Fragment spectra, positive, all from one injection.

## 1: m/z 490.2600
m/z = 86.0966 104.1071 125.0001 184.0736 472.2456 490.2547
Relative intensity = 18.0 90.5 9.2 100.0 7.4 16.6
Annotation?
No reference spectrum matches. Candidate ion formulas, none certain: C25H41NNaO5S+ (78% of fragment height). By mass alone: 104.1071 C5H14NO+, 86.0966 C5H12N+. It comes off at 218 s.

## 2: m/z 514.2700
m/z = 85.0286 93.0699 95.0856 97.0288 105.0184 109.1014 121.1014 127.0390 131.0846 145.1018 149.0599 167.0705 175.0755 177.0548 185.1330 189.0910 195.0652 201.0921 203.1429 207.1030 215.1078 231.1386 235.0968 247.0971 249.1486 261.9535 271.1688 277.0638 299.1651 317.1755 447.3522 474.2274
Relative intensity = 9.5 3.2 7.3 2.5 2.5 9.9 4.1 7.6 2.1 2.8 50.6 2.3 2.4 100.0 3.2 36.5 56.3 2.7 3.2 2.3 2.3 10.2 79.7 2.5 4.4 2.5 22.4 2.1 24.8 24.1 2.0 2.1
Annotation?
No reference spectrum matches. Candidate ion formulas, none certain: C31H36N3O4+ (100% of fragment height). By mass alone: 127.0390 C6H7O3+, 109.1014 C8H13+, 95.0856 C7H11+, 85.0286 C4H5O2+. It comes off at 202 s.

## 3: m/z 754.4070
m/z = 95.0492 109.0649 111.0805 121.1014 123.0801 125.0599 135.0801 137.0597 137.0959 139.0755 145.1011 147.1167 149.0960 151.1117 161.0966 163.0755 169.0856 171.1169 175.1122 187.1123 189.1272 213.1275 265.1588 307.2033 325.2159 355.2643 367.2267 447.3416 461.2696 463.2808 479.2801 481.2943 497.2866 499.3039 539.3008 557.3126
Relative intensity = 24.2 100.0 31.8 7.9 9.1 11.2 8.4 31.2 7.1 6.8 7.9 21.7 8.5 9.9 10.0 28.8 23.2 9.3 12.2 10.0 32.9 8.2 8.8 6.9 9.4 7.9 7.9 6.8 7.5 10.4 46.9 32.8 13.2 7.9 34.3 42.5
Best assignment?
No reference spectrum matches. No confident formula. By mass alone: 171.1169 C13H15+, 147.1167 C11H15+, 145.1011 C11H13+, 125.0599 C7H9O2+, 121.1014 C9H13+, 111.0805 C7H11O+, 109.0649 C7H9O+, 95.0492 C6H7O+. It comes off at 197 s.

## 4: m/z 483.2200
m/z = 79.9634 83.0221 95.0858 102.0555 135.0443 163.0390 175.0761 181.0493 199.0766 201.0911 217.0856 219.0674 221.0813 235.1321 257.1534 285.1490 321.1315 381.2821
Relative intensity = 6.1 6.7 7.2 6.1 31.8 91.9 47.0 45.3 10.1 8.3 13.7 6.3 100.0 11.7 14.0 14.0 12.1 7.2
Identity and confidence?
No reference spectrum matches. No confident formula. By mass alone: 102.0555 C4H8NO2+, 95.0858 C7H11+. It comes off at 173 s.

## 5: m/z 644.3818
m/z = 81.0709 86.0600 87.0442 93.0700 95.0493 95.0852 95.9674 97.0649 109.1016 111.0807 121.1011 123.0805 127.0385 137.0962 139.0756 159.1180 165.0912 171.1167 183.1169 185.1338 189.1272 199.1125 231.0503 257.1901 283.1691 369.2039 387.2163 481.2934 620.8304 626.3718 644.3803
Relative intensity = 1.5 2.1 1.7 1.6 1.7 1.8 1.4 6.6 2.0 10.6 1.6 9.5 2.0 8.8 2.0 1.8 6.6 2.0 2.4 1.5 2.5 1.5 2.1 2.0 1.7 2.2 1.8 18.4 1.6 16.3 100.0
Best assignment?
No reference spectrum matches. Candidate ion formulas, none certain: C36H54NO9+ (93% of fragment height). If C36H54NO9+: main product ions: 626.3718 C36H52NO8+, 481.2934 C30H41O5+, 387.2163 C23H31O5+, 283.1691 C19H23O2+, 257.1901 C18H25O+, 231.0503 C9H11O7+, 199.1125 C14H15O+, 189.1272 C13H17O+, 183.1169 C14H15+, 171.1167 C13H15+, 165.0912 C10H13O2+, 159.1180 C12H15+, 139.0756 C8H11O2+, 137.0962 C9H13O+, 127.0385 C6H7O3+, 123.0805 C8H11O+, 121.1011 C9H13+, 111.0807 C7H11O+, 109.1016 C8H13+, 97.0649 C6H9O+, 95.0852 C7H11+, 95.0493 C6H7O+, 93.0700 C7H9+, 87.0442 C4H7O2+, 86.0600 C4H8NO+, 81.0709 C6H9+. Neutral losses: H2O to 626.3718. It comes off at 198 s.

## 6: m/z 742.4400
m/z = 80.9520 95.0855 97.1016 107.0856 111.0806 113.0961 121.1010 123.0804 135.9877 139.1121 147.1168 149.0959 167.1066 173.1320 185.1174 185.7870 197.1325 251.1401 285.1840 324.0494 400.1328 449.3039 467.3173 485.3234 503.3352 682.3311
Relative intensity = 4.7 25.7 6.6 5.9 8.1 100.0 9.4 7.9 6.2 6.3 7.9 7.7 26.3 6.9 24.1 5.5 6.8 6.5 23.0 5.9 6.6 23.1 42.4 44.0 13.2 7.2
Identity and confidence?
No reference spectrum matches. No confident formula. By mass alone: 173.1320 C13H17+, 147.1168 C11H15+, 139.1121 C9H15O+, 123.0804 C8H11O+, 121.1010 C9H13+, 113.0961 C7H13O+, 111.0806 C7H11O+, 107.0856 C8H11+, 97.1016 C7H13+, 95.0855 C7H11+. It comes off at 219 s.

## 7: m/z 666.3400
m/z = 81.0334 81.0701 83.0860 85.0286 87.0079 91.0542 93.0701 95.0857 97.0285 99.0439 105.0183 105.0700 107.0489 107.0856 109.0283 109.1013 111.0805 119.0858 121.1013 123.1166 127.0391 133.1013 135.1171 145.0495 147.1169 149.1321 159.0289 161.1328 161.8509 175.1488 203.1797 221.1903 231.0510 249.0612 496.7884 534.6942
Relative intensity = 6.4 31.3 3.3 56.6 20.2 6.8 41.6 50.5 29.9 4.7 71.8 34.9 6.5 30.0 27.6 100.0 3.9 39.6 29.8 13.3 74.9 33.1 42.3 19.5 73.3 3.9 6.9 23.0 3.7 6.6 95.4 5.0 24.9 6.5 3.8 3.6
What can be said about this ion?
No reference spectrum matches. Candidate ion formulas, none certain: C34H53NO10P+ (100% of fragment height). By mass alone: 161.1328 C12H17+, 147.1169 C11H15+, 135.1171 C10H15+, 133.1013 C10H13+, 127.0391 C6H7O3+, 123.1166 C9H15+, 121.1013 C9H13+, 119.0858 C9H11+, 109.1013 C8H13+, 109.0283 C6H5O2+, 107.0856 C8H11+, 105.0700 C8H9+, 105.0183 C3H5O4+, 97.0285 C5H5O2+, 95.0857 C7H11+, 93.0701 C7H9+, 91.0542 C7H7+, 87.0079 C3H3O3+, 85.0286 C4H5O2+, 81.0701 C6H9+, 81.0334 C5H5O+. It comes off at 199 s.

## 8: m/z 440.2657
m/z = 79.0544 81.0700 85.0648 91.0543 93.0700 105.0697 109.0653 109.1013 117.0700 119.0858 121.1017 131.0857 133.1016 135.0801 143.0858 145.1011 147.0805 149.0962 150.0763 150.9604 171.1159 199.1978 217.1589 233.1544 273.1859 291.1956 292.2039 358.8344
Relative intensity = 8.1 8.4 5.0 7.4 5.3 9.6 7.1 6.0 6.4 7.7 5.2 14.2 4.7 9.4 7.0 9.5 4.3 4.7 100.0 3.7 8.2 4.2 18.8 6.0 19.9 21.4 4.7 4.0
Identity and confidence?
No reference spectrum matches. Candidate ion formulas, none certain: C23H38NO7+ (96% of fragment height). If C23H38NO7+: main product ions: 291.1956 C18H27O3+, 273.1859 C18H25O2+, 233.1544 C15H21O2+, 217.1589 C15H21O+, 150.0763 C5H12NO4+, 149.0962 C10H13O+, 147.0805 C10H11O+, 145.1011 C11H13+, 143.0858 C11H11+, 135.0801 C9H11O+, 133.1016 C10H13+, 131.0857 C10H11+, 121.1017 C9H13+, 119.0858 C9H11+, 117.0700 C9H9+, 109.1013 C8H13+, 109.0653 C7H9O+, 105.0697 C8H9+, 93.0700 C7H9+, 91.0543 C7H7+, 85.0648 C5H9O+, 81.0700 C6H9+, 79.0544 C6H7+. It comes off at 231 s.

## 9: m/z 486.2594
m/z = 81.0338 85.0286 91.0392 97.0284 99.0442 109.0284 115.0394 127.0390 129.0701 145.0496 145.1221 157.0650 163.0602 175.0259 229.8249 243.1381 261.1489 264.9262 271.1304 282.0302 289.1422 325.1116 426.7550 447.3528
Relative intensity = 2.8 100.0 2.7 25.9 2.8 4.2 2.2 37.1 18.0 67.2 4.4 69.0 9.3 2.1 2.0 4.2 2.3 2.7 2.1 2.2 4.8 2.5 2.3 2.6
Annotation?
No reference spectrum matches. Candidate ion formulas, none certain: C22H42NNaO7P+ (88% of fragment height). By mass alone: 129.0701 C10H9+, 127.0390 C6H7O3+, 97.0284 C5H5O2+, 85.0286 C4H5O2+. It comes off at 165 s.

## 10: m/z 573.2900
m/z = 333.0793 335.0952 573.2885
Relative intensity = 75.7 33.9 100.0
annotation = [C11H18NaO10+] [C11H20NaO10+] [C26H46NaO12+ precursor]
Annotation?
Ion formula probably C26H46NaO12+. Estimated probability 0.71. It comes off at 165 s.

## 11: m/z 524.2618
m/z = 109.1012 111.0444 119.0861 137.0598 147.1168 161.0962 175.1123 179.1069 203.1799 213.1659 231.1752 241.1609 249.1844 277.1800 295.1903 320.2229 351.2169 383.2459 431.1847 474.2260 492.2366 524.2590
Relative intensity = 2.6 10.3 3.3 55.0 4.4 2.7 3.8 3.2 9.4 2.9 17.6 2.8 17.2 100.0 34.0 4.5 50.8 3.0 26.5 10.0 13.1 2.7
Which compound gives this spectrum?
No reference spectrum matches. No confident formula. Neutral losses: CH4O to 492.2366. By mass alone: 111.0444 C6H7O2+. It comes off at 232 s.

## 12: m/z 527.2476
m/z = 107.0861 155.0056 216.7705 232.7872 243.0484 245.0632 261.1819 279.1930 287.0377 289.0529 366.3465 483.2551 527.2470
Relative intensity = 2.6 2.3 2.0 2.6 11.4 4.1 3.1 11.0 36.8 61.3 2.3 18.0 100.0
annotation = [C8H11+] - - - [C8H12NaO7+] [C8H14NaO7+] [C15H26NaO2+] [C15H28NaO3+] [C9H12NaO9+] [C9H14NaO9+] - [C23H40NaO9+ (CO2 lost)] [C24H40NaO11+ precursor]
Best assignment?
Likely formula C24H40O11 ([M+Na]+, ion C24H40NaO11+). Estimated probability 0.88. It comes off at 180 s.

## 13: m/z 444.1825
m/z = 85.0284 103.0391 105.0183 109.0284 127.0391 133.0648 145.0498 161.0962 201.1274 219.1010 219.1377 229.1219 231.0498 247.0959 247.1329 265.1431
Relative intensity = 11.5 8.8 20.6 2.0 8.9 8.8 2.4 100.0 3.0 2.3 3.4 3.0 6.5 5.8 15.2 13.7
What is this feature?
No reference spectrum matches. Candidate ion formulas, none certain: C15H30N3O12+ (95% of fragment height); C27H26NO5+ (90% of fragment height). If C15H30N3O12+: assigned ions: 247.0959 C14H15O4+, 231.0498 C9H11O7+, 161.0962 C11H13O+, 133.0648 C9H9O+, 127.0391 C6H7O3+, 105.0183 C3H5O4+, 103.0391 C4H7O3+, 85.0284 C4H5O2+. It comes off at 161 s.

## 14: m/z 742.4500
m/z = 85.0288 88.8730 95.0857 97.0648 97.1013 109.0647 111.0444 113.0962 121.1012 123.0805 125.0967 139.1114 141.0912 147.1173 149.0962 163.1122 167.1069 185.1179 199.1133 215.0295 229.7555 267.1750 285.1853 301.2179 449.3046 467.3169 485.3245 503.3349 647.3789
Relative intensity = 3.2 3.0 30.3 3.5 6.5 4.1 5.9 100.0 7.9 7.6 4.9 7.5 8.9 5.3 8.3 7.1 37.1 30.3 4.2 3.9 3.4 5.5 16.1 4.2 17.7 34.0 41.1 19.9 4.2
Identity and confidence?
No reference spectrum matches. No confident formula. By mass alone: 163.1122 C11H15O+, 149.0962 C10H13O+, 147.1173 C11H15+, 141.0912 C8H13O2+, 123.0805 C8H11O+, 121.1012 C9H13+, 113.0962 C7H13O+, 111.0444 C6H7O2+, 97.1013 C7H13+, 95.0857 C7H11+. It comes off at 219 s.

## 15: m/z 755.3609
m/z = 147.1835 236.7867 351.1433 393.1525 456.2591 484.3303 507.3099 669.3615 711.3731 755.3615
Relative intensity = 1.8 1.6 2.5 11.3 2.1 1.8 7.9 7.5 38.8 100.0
annotation = - - - [C18H26NaO8+] - - - [C36H54NaO10+ (C3H2O3 lost)] [C38H56NaO11+ (CO2 lost)] [C39H56NaO13+ precursor]
Which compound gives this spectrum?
Likely formula C39H56O13 ([M+Na]+, ion C39H56NaO13+). Estimated probability 0.80. It comes off at 258 s.
Candidates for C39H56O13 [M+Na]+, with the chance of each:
  CC(C)=CC1CC(C)(O)C2C(CC3(C)C4CC=C5C(CC(OC6OC(COC(=O)CC(=O)O)C(O)C(O)C6O)C(=O)C5(C)C)C4(C)C(=O)CC23C)O1 (in silico) (0.12)
  none of these (0.88)

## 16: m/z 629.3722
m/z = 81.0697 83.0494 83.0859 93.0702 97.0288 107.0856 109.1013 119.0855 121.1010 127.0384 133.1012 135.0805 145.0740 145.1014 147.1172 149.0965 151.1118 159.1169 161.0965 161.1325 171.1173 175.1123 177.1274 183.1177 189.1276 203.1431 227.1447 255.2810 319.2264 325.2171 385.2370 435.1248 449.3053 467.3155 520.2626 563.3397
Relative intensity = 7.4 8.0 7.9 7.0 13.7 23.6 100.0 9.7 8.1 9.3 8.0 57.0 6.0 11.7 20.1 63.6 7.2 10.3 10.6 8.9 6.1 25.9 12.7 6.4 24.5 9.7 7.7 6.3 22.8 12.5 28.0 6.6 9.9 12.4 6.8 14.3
annotation = [C6H9+] [C5H7O+] [C6H11+] [C7H9+] [C5H5O2+] [C8H11+] [C8H13+] [C9H11+] [C9H13+] [C6H7O3+] [C10H13+] [C9H11O+] - [C11H13+] [C11H15+] [C10H13O+] [C10H15O+] [C12H15+] [C11H13O+] [C12H17+] [C13H15+] [C12H15O+] [C12H17O+] [C14H15+] [C13H17O+] [C14H19O+] - - [C20H31O3+] [C22H29O2+] [C24H33O4+] - [C30H41O3+] [C30H43O4+] - [C35H47O6+ (CH6O3 lost)]
Which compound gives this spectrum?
Ion formula probably C36H53O9+. Estimated probability 0.78. It comes off at 235 s.

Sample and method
Source: Cucumis melo
MS platform: q-exactive
This injection: material: root; treatment: seed bacterization with Bacillus subtilis 3610; time: 45 days plant
Dataset: Bacterized plants 2 - control and 3610
Keywords: Bacillus, melon
